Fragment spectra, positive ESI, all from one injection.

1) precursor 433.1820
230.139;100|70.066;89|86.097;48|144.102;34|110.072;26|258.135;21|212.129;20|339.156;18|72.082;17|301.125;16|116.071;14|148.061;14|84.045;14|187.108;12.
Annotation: Small ions: 144.102 C7H14NO2+, 110.072 C5H8N3+, 86.097 C5H12N+, 72.082 C4H10N+, 70.066 C4H8N+. Ranked ion formulas (unconfirmed): C18H29N2O10+ 0.21. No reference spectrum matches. Elutes at 7.0 min.

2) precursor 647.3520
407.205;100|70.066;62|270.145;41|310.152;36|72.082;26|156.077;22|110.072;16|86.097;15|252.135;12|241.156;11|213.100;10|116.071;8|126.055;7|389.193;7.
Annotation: Small ions: 156.077 C6H10N3O2+, 110.072 C5H8N3+, 86.097 C5H12N+, 72.082 C4H10N+, 70.066 C4H8N+. Formula: undetermined. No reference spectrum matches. Elutes at 7.0 min.

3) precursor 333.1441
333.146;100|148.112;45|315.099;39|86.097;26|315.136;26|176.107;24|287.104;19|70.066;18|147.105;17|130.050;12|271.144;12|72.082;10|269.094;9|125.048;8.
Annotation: Mass differences fit H2O to 315.136, C2H6O to 287.104. Tentative composition C17H21N2O5+. (p = 0.57). Elutes at 7.0 min.

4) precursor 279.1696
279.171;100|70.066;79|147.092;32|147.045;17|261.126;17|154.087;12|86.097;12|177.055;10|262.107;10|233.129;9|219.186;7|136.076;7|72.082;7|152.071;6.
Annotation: Mass differences fit C2H6O to 233.129. C15H23N2O3+; most likely C15H22N2O3 as [M+H]+. No structure assigned. A better scan would help confirm this. (p = 0.71). Elutes at 7.0 min.

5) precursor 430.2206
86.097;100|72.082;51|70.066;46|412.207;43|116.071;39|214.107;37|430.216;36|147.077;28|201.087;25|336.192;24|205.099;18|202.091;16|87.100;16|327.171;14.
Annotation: Small ions: 147.077 C5H11N2O3+, 116.071 C5H10NO2+, 86.097 C5H12N+, 72.082 C4H10N+, 70.066 C4H8N+. Formula: undetermined. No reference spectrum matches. Elutes at 7.0 min.

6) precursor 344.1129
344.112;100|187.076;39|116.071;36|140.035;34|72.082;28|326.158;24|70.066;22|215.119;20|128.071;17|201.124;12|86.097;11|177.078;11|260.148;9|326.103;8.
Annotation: Small ions: 140.035 C6H6NO3+, 128.071 C6H10NO2+, 116.071 C5H10NO2+, 72.082 C4H10N+, 70.066 C4H8N+. Ranked ion formulas (unconfirmed): C18H18NO6+ 0.93. If right, neutral C18H17NO6, [M+H]+. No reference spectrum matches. Elutes at 7.0 min.

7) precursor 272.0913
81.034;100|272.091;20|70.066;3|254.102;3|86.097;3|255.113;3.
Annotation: Tentative composition C15H14NO4+. (p = 0.72). Elutes at 7.0 min.
Candidates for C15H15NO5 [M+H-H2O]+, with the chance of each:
COC(=O)C1C2C=CC3(CN(Cc4ccco4)C(=O)C13)O2: 12%
none of these: 88%

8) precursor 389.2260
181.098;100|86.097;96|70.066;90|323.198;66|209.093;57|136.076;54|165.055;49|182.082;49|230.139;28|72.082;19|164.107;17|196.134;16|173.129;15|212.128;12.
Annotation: Small ions: 173.129 C8H17N2O2+, 164.107 C10H14NO+, 136.076 C8H10NO+, 86.097 C5H12N+, 70.066 C4H8N+. Formula: undetermined. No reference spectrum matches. Elutes at 7.0 min.

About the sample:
Source given for the study: cereal vinegar sediment (food)
Instrument: Q Exactive HF-X
This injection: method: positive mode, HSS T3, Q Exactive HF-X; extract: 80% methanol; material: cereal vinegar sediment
Study: LC-MS raw data for cereal vinegar sediments
MassIVE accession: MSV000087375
